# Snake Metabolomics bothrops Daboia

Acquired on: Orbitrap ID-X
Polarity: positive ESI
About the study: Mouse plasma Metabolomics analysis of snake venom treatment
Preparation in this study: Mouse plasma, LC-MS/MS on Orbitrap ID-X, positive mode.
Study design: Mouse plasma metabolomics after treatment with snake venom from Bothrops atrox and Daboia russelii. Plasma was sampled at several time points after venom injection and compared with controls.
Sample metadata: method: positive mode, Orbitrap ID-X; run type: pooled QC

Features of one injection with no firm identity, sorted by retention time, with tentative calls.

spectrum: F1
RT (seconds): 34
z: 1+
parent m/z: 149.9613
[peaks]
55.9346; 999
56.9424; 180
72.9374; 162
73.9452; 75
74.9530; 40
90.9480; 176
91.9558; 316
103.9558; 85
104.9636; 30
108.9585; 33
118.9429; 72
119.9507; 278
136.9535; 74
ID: Likely inorganic or metal-containing ion. Confidence 0.80.

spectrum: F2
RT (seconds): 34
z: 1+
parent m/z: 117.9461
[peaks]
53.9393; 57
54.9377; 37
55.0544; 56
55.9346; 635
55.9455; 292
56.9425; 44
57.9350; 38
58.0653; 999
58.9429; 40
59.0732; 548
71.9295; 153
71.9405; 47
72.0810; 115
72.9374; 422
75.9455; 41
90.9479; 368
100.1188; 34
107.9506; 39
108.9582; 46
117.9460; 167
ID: Likely inorganic or metal-containing ion. Confidence 0.80.

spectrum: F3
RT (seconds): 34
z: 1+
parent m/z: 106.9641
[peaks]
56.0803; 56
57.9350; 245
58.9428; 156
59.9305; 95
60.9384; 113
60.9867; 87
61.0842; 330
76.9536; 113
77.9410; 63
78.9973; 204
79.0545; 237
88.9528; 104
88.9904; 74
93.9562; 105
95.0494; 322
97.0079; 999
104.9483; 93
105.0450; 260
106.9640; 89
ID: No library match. No formula scored well. Precursor loses H2O to 88.9528, CH2O to 76.9536.
